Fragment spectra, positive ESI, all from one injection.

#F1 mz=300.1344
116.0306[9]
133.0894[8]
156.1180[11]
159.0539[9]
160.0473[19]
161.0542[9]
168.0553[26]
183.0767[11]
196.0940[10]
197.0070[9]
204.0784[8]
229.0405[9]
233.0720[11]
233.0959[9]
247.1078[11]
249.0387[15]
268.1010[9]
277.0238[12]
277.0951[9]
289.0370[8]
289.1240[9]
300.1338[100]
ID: Best ion formula, uncertain: C11H19ClN7O+. This scan alone may not settle the call. Retention time: 2.9 min.

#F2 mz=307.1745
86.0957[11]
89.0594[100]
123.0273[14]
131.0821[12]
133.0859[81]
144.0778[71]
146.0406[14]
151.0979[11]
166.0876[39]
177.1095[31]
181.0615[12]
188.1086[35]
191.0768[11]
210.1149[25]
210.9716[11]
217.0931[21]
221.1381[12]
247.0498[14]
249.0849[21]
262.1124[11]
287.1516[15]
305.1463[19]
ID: Low-mass fragments fit 89.0594 C4H9O2+, 86.0957 C5H12N+. Retention time: 2.9 min.

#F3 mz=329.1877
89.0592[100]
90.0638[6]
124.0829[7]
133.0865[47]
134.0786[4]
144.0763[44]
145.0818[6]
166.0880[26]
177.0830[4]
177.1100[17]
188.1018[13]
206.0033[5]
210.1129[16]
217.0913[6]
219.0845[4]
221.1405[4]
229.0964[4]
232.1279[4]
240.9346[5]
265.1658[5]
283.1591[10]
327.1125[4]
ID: Low-mass fragments fit 89.0592 C4H9O2+. Retention time: 3.0 min.

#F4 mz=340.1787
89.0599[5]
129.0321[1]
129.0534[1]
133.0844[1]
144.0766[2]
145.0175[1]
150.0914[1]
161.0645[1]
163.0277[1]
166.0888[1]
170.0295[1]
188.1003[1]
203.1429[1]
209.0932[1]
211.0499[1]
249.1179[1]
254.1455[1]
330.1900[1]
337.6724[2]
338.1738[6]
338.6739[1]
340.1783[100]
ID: Low-mass fragments fit 150.0914 C9H12NO+, 89.0599 C4H9O2+. Retention time: 3.0 min.

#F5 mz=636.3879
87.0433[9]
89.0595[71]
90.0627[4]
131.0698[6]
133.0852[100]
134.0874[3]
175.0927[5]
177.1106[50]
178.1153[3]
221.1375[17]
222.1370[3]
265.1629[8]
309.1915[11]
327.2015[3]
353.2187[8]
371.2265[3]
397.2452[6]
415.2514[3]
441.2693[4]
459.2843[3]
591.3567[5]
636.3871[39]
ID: Low-mass fragments fit 89.0595 C4H9O2+, 87.0433 C4H7O2+. Retention time: 3.0 min.

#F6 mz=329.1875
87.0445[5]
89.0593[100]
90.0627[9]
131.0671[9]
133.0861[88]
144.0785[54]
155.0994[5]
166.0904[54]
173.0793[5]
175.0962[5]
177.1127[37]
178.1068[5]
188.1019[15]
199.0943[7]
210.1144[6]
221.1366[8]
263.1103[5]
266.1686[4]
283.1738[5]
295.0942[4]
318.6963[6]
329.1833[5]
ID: Candidate ion formulas, none certain: C17H30O4P+ (score 0.16, explains 57%). Low-mass fragments fit 89.0593 C4H9O2+. Retention time: 3.0 min.

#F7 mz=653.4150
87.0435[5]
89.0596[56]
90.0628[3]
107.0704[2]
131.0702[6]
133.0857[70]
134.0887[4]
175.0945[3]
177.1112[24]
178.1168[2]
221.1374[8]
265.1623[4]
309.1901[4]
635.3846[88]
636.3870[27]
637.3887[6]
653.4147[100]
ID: Low-mass fragments fit 89.0596 C4H9O2+, 87.0435 C4H7O2+. Retention time: 3.0 min.

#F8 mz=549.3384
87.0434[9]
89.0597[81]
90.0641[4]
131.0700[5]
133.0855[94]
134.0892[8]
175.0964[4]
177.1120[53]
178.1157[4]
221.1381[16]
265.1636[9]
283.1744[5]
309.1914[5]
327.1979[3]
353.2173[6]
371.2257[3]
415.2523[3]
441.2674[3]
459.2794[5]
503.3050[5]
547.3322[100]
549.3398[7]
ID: Low-mass fragments fit 89.0597 C4H9O2+, 87.0434 C4H7O2+. Retention time: 2.9 min.

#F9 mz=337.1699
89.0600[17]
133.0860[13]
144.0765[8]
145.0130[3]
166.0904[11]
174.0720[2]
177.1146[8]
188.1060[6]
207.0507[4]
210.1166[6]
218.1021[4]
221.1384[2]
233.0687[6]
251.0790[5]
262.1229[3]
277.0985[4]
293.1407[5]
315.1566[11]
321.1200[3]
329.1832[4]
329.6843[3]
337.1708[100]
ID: Low-mass fragments fit 89.0600 C4H9O2+. Retention time: 3.0 min.

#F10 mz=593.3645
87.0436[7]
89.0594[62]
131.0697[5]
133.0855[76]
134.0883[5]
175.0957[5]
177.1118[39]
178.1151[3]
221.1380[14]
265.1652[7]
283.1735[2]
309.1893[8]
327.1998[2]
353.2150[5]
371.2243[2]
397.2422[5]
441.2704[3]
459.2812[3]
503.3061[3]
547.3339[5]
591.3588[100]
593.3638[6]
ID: Low-mass fragments fit 89.0594 C4H9O2+, 87.0436 C4H7O2+. Retention time: 2.9 min.

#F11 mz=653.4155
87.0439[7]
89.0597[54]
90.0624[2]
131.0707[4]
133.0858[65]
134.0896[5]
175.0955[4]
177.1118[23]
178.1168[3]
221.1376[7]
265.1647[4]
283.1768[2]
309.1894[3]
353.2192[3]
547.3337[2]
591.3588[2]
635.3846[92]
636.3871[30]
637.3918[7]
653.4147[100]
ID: Low-mass fragments fit 89.0597 C4H9O2+, 87.0439 C4H7O2+. Retention time: 3.0 min.

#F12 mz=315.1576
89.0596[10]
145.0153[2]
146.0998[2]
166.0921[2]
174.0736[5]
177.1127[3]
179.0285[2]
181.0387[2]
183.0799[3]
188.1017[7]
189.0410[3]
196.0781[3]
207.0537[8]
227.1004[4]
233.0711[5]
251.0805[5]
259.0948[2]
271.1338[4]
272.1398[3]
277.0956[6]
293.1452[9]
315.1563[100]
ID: Best ion formula, uncertain: C19H23O4+. This scan alone may not settle the call. Retention time: 3.0 min.

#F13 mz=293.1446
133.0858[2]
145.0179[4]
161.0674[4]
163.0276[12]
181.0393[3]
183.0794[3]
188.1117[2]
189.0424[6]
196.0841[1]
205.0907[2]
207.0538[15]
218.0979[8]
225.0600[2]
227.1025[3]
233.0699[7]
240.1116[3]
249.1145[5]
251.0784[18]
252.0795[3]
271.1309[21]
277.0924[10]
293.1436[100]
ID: Likely calcium adduct ion: CaC15H25O3+. Estimated probability 0.55. Retention time: 2.8 min.

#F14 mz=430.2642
87.0444[100] "C4H7O2+"
89.0590[17] "C4H9O2+"
107.0664[13]
129.1007[7]
134.0939[7]
163.0972[7]
196.0169[7]
196.0751[7] "C13H10NO+"
197.0617[8]
211.0894[9]
221.0957[7] "C16H13O+"
265.0663[8]
305.1551[7]
307.0456[8]
350.8609[10]
374.1807[7]
400.6856[8]
413.2350[41] "C18H37O10+ (loss of NH3)"
414.2209[11]
414.2524[7]
428.2476[13]
430.2678[30] "precursor"
ID: Ion C18H40NO10+, likely [M+NH4]+ of C18H36O10; structure open. This scan alone may not settle the call. Estimated probability 0.92. Retention time: 2.9 min.
Chance of each structure for C18H36O10 [M+NH4]+: CC(=O)OCCOCCOCCOCCOCCOCCOCCOCCO (in silico) (18%); something else (82%)

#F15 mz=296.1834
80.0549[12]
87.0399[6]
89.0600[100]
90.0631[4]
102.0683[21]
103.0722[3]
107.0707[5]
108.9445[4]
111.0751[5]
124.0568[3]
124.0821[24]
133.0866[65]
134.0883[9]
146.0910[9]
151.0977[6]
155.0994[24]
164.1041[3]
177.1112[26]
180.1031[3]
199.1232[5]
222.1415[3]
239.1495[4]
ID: Low-mass fragments fit 89.0600 C4H9O2+. Retention time: 2.9 min.

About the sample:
Organism: Homo sapiens
MS platform: maXis impact HD
Method: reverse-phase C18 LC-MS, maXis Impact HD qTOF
Extract: 90% ethanol-water
Material: stool (fecal swab)
Dataset: American Gut Phase 1 - Metabolomics
MassIVE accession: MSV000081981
